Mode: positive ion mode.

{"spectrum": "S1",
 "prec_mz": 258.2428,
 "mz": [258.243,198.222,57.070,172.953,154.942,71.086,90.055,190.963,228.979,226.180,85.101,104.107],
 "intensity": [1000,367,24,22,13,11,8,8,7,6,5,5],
 "label": ["precursor","C13H28N+","C4H9+","","","","","","","","",""]}
Interpretation: Tentatively 3-(dodecylamino)propanoic acid, CCCCCCCCCCCCNCCC(=O)O or a related isomer (C15H31NO2, [M+H]+). Class: Carboxylic acids and derivatives. (p = 0.52). Retention 565 s. Collision energy 40.
Candidates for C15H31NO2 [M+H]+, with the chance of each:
3-(dodecylamino)propanoic acid, CCCCCCCCCCCCNCCC(=O)O (0.52)
not listed (0.48)

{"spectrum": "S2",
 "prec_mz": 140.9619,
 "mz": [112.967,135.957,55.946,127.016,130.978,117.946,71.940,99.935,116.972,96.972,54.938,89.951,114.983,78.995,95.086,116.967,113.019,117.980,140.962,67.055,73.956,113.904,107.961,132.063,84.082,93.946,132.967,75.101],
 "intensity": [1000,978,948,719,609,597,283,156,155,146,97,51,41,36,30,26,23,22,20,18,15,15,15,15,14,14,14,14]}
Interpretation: Likely inorganic or metal-containing ion. (p = 0.80). Retention 565 s. Collision energy 40.

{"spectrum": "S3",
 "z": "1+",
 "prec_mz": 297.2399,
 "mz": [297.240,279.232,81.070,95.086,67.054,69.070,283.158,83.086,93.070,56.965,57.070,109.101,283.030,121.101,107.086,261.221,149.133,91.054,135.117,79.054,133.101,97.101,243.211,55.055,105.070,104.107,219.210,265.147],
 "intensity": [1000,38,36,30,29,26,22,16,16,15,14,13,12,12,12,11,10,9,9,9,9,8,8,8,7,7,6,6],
 "label": ["precursor","","C6H9+","C7H11+","C5H7+","C5H9+","","C6H11+","C7H9+","","C4H9+","C8H13+","","C9H13+","C8H11+","","C11H17+","","C10H15+","C6H7+","","C7H13+","","C4H7+","","","C16H27+",""]}
Interpretation: Composition C16H34NaO3+; not identified further. Class: Organooxygen compounds. Another ion of the same compound would help confirm this. (p = 0.98). Retention 567 s. Collision energy 40.

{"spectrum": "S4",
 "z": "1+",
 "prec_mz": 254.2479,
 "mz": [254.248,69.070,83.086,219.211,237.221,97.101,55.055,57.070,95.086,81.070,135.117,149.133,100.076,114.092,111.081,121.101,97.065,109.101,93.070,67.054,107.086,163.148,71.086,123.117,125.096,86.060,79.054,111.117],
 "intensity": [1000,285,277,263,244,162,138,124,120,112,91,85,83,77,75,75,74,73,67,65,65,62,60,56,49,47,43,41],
 "label": ["precursor","C5H9+","C6H11+","C16H27+","C16H29O+","C7H13+","C4H7+","C4H9+","C7H11+","C6H9+","C10H15+","","C5H10NO+","C6H12NO+","C7H11O+","C9H13+","C6H9O+","C8H13+","C7H9+","C5H7+","C8H11+","","C5H11+","C9H15+","C8H13O+","C4H8NO+","C6H7+","C8H15+"]}
Interpretation: Likely formula C16H31NO ([M+H]+, ion C16H32NO+). Class: Fatty Acyls. (p = 0.75). Retention 567 s. Collision energy 40.

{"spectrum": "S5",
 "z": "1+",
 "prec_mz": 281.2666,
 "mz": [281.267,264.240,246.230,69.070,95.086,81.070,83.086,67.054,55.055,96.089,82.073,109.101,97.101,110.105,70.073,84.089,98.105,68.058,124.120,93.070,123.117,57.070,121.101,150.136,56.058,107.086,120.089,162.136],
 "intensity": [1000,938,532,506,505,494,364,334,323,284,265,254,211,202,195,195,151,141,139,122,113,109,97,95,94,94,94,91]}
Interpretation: Composition C18H34NO+; not identified further. Class: Fatty Acyls. The selected precursor is its M+1 isotope peak. (p = 0.98). Retention 569 s. Collision energy 40.

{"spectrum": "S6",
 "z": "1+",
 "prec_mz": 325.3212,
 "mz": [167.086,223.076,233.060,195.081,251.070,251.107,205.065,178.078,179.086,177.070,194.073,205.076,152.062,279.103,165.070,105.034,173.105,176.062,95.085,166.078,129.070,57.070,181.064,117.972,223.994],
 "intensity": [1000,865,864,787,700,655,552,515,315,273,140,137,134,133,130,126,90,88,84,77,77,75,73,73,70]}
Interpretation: No confident match or formula. Retention 570 s. Collision energy 40.

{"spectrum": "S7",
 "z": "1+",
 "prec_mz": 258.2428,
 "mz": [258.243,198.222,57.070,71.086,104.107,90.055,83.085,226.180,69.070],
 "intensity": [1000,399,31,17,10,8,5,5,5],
 "label": ["precursor","C13H28N+","C4H9+","C5H11+","","","","",""]}
Interpretation: Tentatively 3-(dodecylamino)propanoic acid, CCCCCCCCCCCCNCCC(=O)O or a related isomer (C15H31NO2, [M+H]+). Class: Carboxylic acids and derivatives. (p = 0.52). Retention 570 s. Collision energy 40.
Candidates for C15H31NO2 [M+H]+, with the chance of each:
3-(dodecylamino)propanoic acid, CCCCCCCCCCCCNCCC(=O)O (0.52)
not listed (0.48)

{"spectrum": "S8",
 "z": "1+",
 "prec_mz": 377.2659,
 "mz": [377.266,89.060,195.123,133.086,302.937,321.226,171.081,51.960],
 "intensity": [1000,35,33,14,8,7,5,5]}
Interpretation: Composition C21H38NaO4+; not identified further. Another ion of the same compound would help confirm this. Retention 572 s. Collision energy 40.

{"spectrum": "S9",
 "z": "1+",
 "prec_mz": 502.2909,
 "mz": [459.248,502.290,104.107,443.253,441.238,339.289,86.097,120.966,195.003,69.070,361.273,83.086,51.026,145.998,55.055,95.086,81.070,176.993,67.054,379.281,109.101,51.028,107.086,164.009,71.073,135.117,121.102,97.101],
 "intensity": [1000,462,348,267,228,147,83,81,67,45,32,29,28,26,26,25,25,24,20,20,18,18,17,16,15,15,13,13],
 "label": ["C21H41NaO7P+","precursor","C5H14NO+","C21H41NaO6P+","C21H39NaO6P+","C21H39O3+","C5H12N+","","C3H9NaO6P+","C5H9+","","","","","","","","","","","","","","","","","",""]}
Interpretation: Probably LPE 18:1, C23H46NO7P, as [M+Na]+. (p = 0.85). Retention 577 s. Collision energy 40.

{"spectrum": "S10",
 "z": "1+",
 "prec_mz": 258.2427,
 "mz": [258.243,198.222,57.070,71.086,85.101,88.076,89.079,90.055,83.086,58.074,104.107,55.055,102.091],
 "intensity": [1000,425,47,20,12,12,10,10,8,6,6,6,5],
 "label": ["precursor","C13H28N+","C4H9+","C5H11+","","","","","","","","",""]}
Interpretation: Tentatively 3-(dodecylamino)propanoic acid, CCCCCCCCCCCCNCCC(=O)O or a related isomer (C15H31NO2, [M+H]+). Class: Carboxylic acids and derivatives. (p = 0.51). Retention 578 s. Collision energy 40.
Candidates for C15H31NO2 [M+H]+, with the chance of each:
3-(dodecylamino)propanoic acid, CCCCCCCCCCCCNCCC(=O)O (0.51)
not listed (0.49)

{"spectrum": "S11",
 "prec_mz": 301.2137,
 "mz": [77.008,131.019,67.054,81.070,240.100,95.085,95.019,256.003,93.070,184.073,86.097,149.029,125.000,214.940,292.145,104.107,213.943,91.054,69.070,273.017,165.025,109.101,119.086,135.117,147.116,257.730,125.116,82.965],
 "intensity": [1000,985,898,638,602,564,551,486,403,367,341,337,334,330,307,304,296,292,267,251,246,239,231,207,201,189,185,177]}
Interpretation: No annotation. The spectrum may be mixed. Retention 580 s. Collision energy 40.

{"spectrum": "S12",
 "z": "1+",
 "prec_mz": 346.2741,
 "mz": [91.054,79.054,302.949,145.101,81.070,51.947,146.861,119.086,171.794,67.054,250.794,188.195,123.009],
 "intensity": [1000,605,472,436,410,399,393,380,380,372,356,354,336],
 "label": ["C7H7+","C6H7+","","C11H13+","C6H9+","","","C9H11+","","C5H7+","","",""]}
Interpretation: Ion formula probably C22H36NO2+. (p = 0.84). Retention 584 s. Collision energy 40.

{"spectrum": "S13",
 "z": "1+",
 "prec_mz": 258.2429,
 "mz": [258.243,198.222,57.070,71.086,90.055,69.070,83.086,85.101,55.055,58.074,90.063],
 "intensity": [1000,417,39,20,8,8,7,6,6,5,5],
 "label": ["precursor","C13H28N+","C4H9+","C5H11+","","","","","","",""]}
Interpretation: Tentatively 3-(dodecylamino)propanoic acid, CCCCCCCCCCCCNCCC(=O)O or a related isomer (C15H31NO2, [M+H]+). Class: Carboxylic acids and derivatives. (p = 0.52). Retention 585 s. Collision energy 40.
Candidates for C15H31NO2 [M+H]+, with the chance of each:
3-(dodecylamino)propanoic acid, CCCCCCCCCCCCNCCC(=O)O (0.52)
not listed (0.48)

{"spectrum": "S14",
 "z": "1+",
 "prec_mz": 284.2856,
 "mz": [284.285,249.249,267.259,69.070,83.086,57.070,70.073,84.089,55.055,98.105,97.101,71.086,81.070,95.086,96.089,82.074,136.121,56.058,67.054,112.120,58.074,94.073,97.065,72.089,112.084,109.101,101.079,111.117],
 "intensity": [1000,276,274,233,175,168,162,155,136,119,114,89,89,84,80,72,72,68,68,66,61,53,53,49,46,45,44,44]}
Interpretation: Precursor loses NH3 to 267.259, H2O + NH3 to 249.249. Retention 587 s. Collision energy 40.

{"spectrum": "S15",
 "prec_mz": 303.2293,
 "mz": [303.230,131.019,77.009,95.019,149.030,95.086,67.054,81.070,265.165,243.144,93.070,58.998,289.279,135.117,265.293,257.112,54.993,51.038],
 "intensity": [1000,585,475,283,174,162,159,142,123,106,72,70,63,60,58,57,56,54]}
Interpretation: Composition C18H32NaO2+; not identified further. Another ion of the same compound would help confirm this. Retention 589 s. Collision energy 40.

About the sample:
Source: Mus musculus
Acquired on: Thermo Q Exactive HF hybrid Orbitrap
Sample: method: positive mode, BEH C18; genotype: wild type; material: brown adipose tissue; treatment: cold exposure 4 C; time: 2 days
Title: Paracrine stimulation of brown adipose tissue vascularization by adipocyte O-GlcNAc signaling
